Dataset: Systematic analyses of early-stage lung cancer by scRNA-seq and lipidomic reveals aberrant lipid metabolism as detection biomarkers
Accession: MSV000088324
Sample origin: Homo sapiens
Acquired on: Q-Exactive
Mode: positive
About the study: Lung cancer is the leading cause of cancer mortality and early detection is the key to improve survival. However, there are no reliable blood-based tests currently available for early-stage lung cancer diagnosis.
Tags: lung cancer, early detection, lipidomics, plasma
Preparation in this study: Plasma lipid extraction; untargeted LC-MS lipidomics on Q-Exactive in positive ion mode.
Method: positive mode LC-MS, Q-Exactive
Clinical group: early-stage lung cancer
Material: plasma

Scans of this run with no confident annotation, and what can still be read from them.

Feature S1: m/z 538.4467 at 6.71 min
over 25%: 67.0551 [C5H7+], 69.0707 [C5H9+], 81.0707 [C6H9+], 83.0499 [C5H7O+], 83.0863 [C6H11+], 95.0863 [C7H11+], 97.1020 [C7H13+], 101.0603 [C5H9O2+], 109.1018 [C8H13+], 111.0447 [C6H7O2+], 121.1015 [C9H13+], 129.0552 [C6H9O3+], 223.1701 [C14H23O2+], 391.3568 [C26H47O2+], 503.4105 [C32H55O4+ (loss of H2O + NH3)], 521.4214 [C32H57O5+ (loss of NH3)], 522.4233. up to 25%: 55.0552 [C4H7+].
Which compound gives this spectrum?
Tentative composition C32H60NO5+. A better scan would help confirm this. (p = 0.74)

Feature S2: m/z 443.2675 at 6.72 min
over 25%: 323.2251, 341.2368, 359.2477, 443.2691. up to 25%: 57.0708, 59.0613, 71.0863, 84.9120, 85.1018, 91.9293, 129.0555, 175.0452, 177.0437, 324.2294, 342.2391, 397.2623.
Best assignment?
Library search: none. Candidate ion formulas, none certain: C21H39N4O4S+ 0.09. Losses from the precursor: CH2O2 to 397.2623. Fragments with one fitting formula: 71.0863 C5H11+, 59.0613 C2H7N2+.

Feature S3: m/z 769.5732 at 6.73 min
over 25%: 329.2429, 769.5744 [C42H83NaO8P+ precursor]. up to 25%: 86.0974, 91.9304, 113.0969 [C7H13O+], 184.0739, 235.0351 [C6H13NaO6P+], 280.9958, 330.2471, 341.3061 [C21H41O3+], 343.2604, 428.2796, 429.2762, 430.2812, 463.3228 [C24H48O6P+], 464.3268, 503.3139, 696.5041.
Best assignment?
Tentative composition C42H83NaO8P+. Another ion of the same compound would help confirm this. (p = 0.68)

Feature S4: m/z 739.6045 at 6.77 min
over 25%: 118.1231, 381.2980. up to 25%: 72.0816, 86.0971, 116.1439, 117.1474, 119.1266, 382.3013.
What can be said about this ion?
Composition C42H84NaO8+; not identified further. A better scan would help confirm this. Much of the strong signal is not assigned to this ion.

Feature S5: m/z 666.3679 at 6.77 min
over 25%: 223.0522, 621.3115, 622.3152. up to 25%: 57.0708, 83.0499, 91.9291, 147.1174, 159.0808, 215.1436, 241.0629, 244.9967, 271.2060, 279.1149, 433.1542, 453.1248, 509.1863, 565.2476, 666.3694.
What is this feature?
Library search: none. No confident formula. Losses from the precursor: C2H7N to 621.3115. Fragments with one fitting formula: 147.1174 C11H15+, 57.0708 C4H9+.

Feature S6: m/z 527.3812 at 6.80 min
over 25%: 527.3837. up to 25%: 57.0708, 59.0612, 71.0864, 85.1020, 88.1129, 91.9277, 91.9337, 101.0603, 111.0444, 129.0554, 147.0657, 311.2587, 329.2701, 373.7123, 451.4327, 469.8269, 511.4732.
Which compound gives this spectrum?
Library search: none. No confident formula. Fragments with one fitting formula: 88.1129 C5H14N+, 85.1020 C6H13+, 71.0864 C5H11+, 59.0612 C2H7N2+, 57.0708 C4H9+.

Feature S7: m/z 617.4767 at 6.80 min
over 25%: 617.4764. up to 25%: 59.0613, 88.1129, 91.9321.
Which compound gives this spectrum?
Tentative composition C36H66NaO6+. A better scan would help confirm this.

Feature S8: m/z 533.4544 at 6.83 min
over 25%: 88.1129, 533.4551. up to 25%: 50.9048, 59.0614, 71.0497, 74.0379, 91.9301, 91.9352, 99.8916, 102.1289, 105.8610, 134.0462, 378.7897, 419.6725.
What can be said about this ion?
Composition C32H62NaO4+; not identified further. Another ion of the same compound would help confirm this. Much of the strong signal is not assigned to this ion.

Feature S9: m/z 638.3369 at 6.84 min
over 25%: 57.0708 [C4H9+], 223.0522, 279.1151, 453.1240 [C21H27O7P2+], 509.1865 [C25H35O7P2+], 565.2495 [C29H43O7P2+ (loss of C4H11N)], 621.3121 [C33H51O7P2+ (loss of NH3)], 622.3146. up to 25%: 147.1171 [C11H15+], 159.0807 [C11H11O+], 175.0165 [C6H8O4P+], 215.1434 [C15H19O+], 241.0628 [C11H14O4P+], 271.2058 [C19H27O+], 297.1255 [C15H22O4P+], 335.1775, 397.0613 [C17H19O7P2+], 510.1910.
Annotation?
[M+NH4]+ of C33H50O7P2; best candidate, uncertain: CC(C)(C)c1ccc(OP2OCC3(CO2)COP(=O)(Oc2ccc(C(C)(C)C)cc2C(C)(C)C)OC3)c(C(C)(C)C)c1. (p = 0.55).
Chance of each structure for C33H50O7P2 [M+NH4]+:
- CC(C)(C)c1ccc(OP2OCC3(CO2)COP(=O)(Oc2ccc(C(C)(C)C)cc2C(C)(C)C)OC3)c(C(C)(C)C)c1, p=0.55
- other, p=0.45

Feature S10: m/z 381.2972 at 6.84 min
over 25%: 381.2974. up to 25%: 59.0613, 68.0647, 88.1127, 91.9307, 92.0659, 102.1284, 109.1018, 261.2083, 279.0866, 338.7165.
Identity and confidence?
Composition C21H42NaO4+; not identified further. Another ion of the same compound would help confirm this.

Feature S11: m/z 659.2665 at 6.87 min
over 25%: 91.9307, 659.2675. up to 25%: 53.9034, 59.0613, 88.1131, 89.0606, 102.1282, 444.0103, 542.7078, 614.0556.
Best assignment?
Tentative composition C33H50KO7P2+. Another ion of the same compound would help confirm this.

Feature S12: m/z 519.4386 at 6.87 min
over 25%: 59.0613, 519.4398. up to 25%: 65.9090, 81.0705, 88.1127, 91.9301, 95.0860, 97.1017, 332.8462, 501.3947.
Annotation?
Composition C31H60NaO4+; not identified further. Another ion of the same compound would help confirm this. Much of the strong signal is not assigned to this ion.

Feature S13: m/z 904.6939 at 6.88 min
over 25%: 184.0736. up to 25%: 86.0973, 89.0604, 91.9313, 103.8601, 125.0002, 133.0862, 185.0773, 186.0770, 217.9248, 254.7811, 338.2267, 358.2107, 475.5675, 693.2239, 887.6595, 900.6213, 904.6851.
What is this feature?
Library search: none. No confident formula. Fragments with one fitting formula: 89.0604 C4H9O2+, 86.0973 C5H12N+.

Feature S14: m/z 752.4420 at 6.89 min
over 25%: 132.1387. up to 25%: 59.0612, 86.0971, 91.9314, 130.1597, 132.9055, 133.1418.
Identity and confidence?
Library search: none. No confident formula. Fragments with one fitting formula: 132.1387 C7H18NO+, 86.0971 C5H12N+, 59.0612 C2H7N2+.

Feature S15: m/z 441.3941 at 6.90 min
over 25%: 57.0707 [C4H9+], 59.0613, 101.0601 [C5H9O2+], 129.0549 [C6H9O3+]. up to 25%: 71.0863 [C5H11+], 83.0499 [C5H7O+], 85.1019 [C6H13+], 88.1122, 91.9300, 111.0446 [C6H7O2+], 113.1331 [C8H17+], 115.0760 [C6H11O2+], 147.0656 [C6H11O4+], 215.8312, 241.1803 [C14H25O3+], 304.3180, 311.2584 [C19H35O3+], 355.0589.
Annotation?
Ion C27H53O4+, likely [M+H]+ of C27H52O4; structure open. Likely class: Fatty Acyls. (p = 0.89).
Chance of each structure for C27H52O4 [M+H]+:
- CCCCCCCCCCCCCOC(=O)CCCCC(=O)OCCCCCCCC (in silico), p=0.14
- other, p=0.86

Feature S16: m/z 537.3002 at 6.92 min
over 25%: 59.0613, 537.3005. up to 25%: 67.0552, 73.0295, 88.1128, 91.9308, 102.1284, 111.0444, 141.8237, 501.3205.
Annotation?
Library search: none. No confident formula. Fragments with one fitting formula: 88.1128 C5H14N+, 59.0613 C2H7N2+.

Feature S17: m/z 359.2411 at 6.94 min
over 25%: 359.2409 [C17H36NaO6+ precursor]. up to 25%: 53.8977, 57.0707 [C4H9+], 59.0611, 69.0704 [C5H9+], 71.0862 [C5H11+], 81.0705 [C6H9+], 85.1019 [C6H13+], 91.9307, 95.0861 [C7H11+], 97.1021 [C7H13+], 267.2683, 341.3051.
What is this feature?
Ion C17H36NaO6+, likely [M+Na]+ of C17H36O6; structure open. Likely class: Organooxygen compounds. Another ion of the same compound would help confirm this. (p = 0.88)

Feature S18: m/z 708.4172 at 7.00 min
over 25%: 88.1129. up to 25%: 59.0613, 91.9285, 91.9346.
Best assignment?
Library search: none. No confident formula. Fragments with one fitting formula: 88.1129 C5H14N+, 59.0613 C2H7N2+.

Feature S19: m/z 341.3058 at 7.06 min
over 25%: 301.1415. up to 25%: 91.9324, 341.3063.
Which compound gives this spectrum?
Tentative composition C21H41O3+. A better scan would help confirm this. Much of the strong signal is not assigned to this ion.

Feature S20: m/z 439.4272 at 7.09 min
over 25%: 74.0609 [C3H8NO+], 102.1284 [C6H16N+], 439.4271 [C27H55N2O2+ precursor]. up to 25%: 58.0660 [C3H8N+], 59.0613 [C2H7N2+], 84.0816 [C5H10N+], 87.0447, 90.9776, 91.9286, 91.9333, 103.1319, 123.1176 [C9H15+], 138.1281 [C9H16N+], 284.2947 [C18H38NO+].
Best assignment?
Tentatively CCCCCCCCCCCCCCCCCC(=O)NC1CC(C)(C)N(O)C(C)(C)C1 or a related isomer (C27H54N2O2, [M+H]+). (p = 0.57).
Chance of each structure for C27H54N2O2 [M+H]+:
- CCCCCCCCCCCCCCCCCC(=O)NC1CC(C)(C)N(O)C(C)(C)C1, p=0.57
- other, p=0.43

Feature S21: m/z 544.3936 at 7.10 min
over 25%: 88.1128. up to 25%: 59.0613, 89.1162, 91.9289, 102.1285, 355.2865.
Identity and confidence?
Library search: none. No confident formula. Fragments with one fitting formula: 102.1285 C6H16N+, 88.1128 C5H14N+, 59.0613 C2H7N2+.

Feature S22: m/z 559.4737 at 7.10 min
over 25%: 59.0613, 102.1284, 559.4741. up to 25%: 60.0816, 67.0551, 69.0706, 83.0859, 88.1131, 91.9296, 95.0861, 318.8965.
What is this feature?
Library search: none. Candidate ion formulas, none certain: C37H59N4+ 0.08. Fragments with one fitting formula: 102.1284 C6H16N+, 95.0861 C7H11+, 88.1131 C5H14N+, 69.0706 C5H9+, 67.0551 C5H7+, 60.0816 C3H10N+, 59.0613 C2H7N2+.

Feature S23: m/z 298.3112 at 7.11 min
over 25%: 298.3110 [C19H40NO+ precursor]. up to 25%: 57.0707 [C4H9+], 59.0615, 63.9368, 67.0551 [C5H7+], 69.0708 [C5H9+], 71.0862 [C5H11+], 74.0608 [C3H8NO+], 81.0708 [C6H9+], 82.0433, 91.9310, 95.0861 [C7H11+], 109.1017 [C8H13+], 279.2329.
What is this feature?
Tentative composition C19H40NO+. (p = 0.68)

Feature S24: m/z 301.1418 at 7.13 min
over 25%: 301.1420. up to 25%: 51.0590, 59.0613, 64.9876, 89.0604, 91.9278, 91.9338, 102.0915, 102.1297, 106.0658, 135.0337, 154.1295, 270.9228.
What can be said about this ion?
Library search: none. No confident formula. Fragments with one fitting formula: 106.0658 C7H8N+, 89.0604 C4H9O2+, 59.0613 C2H7N2+.

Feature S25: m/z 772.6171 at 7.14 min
over 25%: 89.0604 [C4H9O2+], 133.0865 [C6H13O3+], 772.6148 [C40H86NO12+ precursor]. up to 25%: 57.0708 [C4H9+], 59.0612, 69.0706 [C5H9+], 71.0863 [C5H11+], 85.1018 [C6H13+], 91.9281, 91.9329, 97.1021 [C7H13+], 111.1178 [C8H15+], 128.9268, 139.0012, 177.1133 [C8H17O4+], 638.1507, 694.6031, 755.5952 [C40H83O12+ (loss of NH3)].
Which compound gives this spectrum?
Tentatively CCCCCCCCCCCCCCCCCCOCCOCCOCCOCCOCCOCCOCCOCCOCCOCCOCCO or a related isomer (C40H82O12, [M+NH4]+). Likely class: Organooxygen compounds. (p = 0.61).
Chance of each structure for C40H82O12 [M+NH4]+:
- CCCCCCCCCCCCCCCCCCOCCOCCOCCOCCOCCOCCOCCOCCOCCOCCOCCO, p=0.61
- other, p=0.39
